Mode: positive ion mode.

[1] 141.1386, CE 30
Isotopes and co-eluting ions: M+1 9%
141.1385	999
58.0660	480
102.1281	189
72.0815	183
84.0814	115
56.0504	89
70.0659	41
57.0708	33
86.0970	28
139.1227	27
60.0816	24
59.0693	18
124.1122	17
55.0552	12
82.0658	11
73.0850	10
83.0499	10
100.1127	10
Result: Ion C8H17N2+, likely [M+H]+ of C8H16N2; structure open. (p = 0.72). Observed at 13.3 min.
Peaks: 141.1385 C8H17N2+ (precursor); 102.1281 C6H16N+ (loss of C2HN); 86.0970 C5H12N+ (loss of C3H5N); 84.0814 C5H10N+ (loss of C3H7N); 72.0815 C4H10N+ (loss of C4H7N); 70.0659 C4H8N+ (loss of C4H9N); 60.0816 C3H10N+ (loss of C5H7N); 58.0660 C3H8N+ (loss of C5H9N); 57.0708 C4H9+ (loss of C4H8N2); 56.0504 C3H6N+ (loss of C5H11N)

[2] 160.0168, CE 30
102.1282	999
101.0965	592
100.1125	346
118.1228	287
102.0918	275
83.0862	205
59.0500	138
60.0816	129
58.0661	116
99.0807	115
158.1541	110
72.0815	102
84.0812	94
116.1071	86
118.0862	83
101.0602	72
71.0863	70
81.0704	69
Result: Small ions: 59.0500 C3H7O+. The spectrum may be mixed. Observed at 13.3 min.

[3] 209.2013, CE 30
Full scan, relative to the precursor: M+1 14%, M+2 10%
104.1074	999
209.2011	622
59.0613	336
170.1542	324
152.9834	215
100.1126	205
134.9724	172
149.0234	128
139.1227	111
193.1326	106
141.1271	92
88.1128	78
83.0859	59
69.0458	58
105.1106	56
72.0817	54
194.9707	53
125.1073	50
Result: Ion formula probably C13H25N2+. This spectrum alone may not be enough to confirm it. Much of the strong signal is not assigned to this ion. Observed at 13.3 min.

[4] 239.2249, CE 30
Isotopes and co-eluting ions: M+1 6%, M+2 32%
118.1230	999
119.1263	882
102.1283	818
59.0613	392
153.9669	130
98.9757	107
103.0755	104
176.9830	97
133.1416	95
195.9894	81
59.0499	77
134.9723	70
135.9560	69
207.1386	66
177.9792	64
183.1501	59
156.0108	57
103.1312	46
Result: Small ions: 102.1283 C6H16N+. Observed at 13.3 min.

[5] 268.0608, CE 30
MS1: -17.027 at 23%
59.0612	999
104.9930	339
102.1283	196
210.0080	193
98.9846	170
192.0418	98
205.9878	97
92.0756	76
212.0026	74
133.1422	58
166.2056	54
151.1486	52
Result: Small ions: 59.0612 C2H7N2+. Observed at 13.3 min.

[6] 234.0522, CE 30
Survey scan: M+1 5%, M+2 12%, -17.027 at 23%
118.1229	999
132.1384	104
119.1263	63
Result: No annotation. Observed at 13.3 min.

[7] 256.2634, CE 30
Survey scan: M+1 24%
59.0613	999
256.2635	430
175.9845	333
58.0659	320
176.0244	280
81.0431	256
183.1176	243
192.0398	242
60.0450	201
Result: Small ions: 60.0450 C2H6NO+, 58.0659 C3H8N+. Observed at 13.3 min.

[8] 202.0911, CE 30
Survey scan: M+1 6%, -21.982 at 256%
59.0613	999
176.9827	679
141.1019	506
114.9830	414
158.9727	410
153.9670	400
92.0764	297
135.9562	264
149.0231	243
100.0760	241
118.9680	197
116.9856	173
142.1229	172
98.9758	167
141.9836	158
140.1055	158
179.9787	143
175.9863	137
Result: Small ions: 142.1229 C8H16NO+, 100.0760 C5H10NO+. Observed at 13.3 min.

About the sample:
Species: Homo sapiens
MS platform: Thermo Q Exactive Orbitrap
Strain: mobilized peripheral blood CD34+ cells
Material: cultured cells
Sample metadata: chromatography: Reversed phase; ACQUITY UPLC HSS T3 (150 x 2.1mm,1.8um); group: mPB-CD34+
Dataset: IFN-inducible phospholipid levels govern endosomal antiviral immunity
